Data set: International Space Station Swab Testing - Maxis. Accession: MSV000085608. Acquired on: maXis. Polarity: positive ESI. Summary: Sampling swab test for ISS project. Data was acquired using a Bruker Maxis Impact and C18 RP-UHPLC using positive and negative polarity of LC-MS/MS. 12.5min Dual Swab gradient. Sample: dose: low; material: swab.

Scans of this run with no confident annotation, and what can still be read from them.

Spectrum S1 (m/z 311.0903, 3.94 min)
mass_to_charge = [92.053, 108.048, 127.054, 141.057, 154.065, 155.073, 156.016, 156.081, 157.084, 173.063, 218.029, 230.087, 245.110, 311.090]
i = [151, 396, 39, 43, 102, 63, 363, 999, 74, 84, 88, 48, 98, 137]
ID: No confident formula. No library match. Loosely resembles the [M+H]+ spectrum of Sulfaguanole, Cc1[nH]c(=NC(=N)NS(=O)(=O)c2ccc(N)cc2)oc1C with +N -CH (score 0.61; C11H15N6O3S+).

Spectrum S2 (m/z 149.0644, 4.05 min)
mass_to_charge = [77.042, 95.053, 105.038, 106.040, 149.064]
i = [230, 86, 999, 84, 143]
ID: Tentative formulas, best first: C6H13O2S+ 0.29. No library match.

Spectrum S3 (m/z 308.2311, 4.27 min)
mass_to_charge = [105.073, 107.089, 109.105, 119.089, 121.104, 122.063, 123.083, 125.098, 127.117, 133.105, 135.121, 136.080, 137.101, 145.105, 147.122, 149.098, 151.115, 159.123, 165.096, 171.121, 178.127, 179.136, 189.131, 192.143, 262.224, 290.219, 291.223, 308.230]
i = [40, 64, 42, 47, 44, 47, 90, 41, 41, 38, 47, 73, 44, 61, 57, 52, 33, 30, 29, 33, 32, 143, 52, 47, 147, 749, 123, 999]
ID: Neutral losses: H2O to 290.219, CH2O2 to 262.224. Low-mass fragments fit 125.098 C8H13O+. No confident formula. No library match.

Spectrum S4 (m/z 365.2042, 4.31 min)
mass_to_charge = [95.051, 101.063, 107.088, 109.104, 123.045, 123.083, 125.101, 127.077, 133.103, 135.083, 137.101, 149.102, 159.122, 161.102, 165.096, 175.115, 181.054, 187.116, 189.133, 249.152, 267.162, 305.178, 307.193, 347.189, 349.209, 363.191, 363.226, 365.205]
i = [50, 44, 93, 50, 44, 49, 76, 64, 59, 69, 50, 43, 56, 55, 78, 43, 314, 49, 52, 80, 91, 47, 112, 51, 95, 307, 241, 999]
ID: Low-mass fragments fit 95.051 C6H7O+. No confident formula. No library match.

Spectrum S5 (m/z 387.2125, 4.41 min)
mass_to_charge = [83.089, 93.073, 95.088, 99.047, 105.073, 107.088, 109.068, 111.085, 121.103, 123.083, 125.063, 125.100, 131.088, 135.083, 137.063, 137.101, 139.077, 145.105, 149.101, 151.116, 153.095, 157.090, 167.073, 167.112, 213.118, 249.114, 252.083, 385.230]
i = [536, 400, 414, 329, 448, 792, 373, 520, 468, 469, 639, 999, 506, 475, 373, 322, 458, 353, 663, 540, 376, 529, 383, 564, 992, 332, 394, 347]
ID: Low-mass fragments fit 121.103 C9H13+. No confident formula. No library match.

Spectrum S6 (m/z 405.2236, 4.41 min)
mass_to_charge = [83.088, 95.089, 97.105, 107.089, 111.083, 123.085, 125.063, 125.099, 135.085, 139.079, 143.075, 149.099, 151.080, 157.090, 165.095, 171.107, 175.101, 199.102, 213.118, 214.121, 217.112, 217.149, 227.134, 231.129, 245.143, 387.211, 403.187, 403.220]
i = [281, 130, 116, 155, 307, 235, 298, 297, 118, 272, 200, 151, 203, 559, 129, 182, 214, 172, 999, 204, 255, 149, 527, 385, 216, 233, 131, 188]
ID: Neutral losses: H2O to 387.211. No confident formula. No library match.

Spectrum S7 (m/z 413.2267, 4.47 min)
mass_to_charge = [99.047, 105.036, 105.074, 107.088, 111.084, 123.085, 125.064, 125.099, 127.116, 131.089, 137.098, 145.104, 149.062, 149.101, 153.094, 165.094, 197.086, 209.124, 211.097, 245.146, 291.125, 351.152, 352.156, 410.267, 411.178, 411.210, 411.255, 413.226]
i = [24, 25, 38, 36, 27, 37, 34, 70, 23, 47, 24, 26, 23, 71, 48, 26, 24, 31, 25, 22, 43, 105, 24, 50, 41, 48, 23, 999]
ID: Low-mass fragments fit 137.098 C9H13O+. No confident formula. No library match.

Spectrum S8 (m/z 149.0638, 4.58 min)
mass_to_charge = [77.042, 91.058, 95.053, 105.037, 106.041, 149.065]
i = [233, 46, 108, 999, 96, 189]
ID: Tentative formulas, best first: C6H13O2S+ 0.21. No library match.

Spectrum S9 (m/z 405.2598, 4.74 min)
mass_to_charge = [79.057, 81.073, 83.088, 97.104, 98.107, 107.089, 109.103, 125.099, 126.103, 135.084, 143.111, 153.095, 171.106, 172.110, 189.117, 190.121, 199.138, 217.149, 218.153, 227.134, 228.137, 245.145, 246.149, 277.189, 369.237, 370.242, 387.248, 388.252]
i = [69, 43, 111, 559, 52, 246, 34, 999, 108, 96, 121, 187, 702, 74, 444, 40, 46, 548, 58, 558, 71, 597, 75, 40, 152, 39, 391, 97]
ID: Neutral losses: H2O to 387.248, 2 H2O to 369.237. No confident formula. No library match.

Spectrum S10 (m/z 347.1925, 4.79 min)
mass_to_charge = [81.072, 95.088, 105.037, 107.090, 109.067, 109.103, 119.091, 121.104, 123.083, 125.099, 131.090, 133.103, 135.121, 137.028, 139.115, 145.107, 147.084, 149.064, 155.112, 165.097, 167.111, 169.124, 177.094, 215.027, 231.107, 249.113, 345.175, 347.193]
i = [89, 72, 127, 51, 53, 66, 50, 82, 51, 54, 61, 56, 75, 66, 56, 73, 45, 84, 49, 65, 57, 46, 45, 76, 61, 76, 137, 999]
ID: Low-mass fragments fit 109.103 C8H13+. No confident formula. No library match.

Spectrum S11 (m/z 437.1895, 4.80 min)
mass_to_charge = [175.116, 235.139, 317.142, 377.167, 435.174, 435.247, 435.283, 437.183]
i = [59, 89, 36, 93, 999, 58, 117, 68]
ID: Tentative formulas, best first: C25H29N2O3S+ 0.08. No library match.

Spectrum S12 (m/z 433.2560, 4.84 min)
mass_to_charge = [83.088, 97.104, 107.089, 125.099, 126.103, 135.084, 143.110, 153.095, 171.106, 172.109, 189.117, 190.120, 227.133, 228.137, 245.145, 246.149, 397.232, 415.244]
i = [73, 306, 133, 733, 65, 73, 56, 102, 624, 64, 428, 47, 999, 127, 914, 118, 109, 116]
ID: Neutral losses: H2O to 415.244, 2 H2O to 397.232. No confident formula. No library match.

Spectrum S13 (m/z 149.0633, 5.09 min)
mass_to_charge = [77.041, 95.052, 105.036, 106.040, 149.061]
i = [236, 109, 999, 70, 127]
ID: Tentative formulas, best first: C6H13O2S+ 0.58. Assuming C6H13O2S+: main product ions: 105.036 C4H9OS+, 77.041 C3H9S+. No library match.

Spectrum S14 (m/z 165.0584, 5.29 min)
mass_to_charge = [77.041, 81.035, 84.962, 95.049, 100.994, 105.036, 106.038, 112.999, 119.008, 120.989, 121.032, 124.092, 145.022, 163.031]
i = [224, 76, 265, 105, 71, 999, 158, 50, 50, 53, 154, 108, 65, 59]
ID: Neutral losses: C2H4O2 to 105.036. Low-mass fragments fit 81.035 C5H5O+. Tentative formulas, best first: C6H13O3S+ 0.45. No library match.

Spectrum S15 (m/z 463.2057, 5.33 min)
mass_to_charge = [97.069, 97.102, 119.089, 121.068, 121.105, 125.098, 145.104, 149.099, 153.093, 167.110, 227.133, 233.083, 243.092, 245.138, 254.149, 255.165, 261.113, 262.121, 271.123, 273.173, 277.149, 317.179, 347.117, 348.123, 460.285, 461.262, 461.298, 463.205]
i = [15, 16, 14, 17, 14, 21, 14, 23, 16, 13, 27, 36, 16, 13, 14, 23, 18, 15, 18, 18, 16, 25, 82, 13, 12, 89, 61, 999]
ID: Low-mass fragments fit 97.102 C7H13+. No confident formula. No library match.

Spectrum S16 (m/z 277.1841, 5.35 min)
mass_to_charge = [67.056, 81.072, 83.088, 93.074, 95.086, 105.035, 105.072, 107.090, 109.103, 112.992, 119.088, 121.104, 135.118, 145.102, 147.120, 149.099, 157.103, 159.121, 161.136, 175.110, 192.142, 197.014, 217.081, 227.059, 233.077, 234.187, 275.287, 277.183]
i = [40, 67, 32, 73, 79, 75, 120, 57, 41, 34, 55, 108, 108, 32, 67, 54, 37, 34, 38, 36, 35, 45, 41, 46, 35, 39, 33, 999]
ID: Low-mass fragments fit 135.118 C10H15+, 81.072 C6H9+, 67.056 C5H7+. No confident formula. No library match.

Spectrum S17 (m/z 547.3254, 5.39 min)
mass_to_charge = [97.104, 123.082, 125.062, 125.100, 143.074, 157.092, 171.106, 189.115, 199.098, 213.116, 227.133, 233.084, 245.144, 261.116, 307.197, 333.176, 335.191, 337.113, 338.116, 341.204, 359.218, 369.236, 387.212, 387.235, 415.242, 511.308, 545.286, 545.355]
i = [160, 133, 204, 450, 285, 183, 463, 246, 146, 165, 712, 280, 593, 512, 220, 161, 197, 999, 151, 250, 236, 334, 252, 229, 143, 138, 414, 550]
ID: Neutral losses: 2 H2O to 511.308. Low-mass fragments fit 123.082 C8H11O+. No confident formula. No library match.

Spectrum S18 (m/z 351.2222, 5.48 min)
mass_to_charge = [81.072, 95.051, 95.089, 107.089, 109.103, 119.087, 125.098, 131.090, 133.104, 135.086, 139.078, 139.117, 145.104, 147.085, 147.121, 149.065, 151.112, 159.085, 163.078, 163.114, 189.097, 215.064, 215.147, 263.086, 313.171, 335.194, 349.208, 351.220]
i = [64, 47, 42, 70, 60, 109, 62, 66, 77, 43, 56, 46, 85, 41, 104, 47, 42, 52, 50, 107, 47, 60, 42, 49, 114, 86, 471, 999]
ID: Low-mass fragments fit 125.098 C8H13O+, 109.103 C8H13+. No confident formula. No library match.

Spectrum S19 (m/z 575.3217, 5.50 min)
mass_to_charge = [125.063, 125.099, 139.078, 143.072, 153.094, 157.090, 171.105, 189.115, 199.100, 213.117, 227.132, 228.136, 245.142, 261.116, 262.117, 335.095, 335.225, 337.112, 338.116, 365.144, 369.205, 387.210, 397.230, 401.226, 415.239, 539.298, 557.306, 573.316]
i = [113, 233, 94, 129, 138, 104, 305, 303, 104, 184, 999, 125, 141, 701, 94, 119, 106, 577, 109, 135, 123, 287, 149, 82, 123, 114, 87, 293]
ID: Neutral losses: 2 H2O to 539.298. No confident formula. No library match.
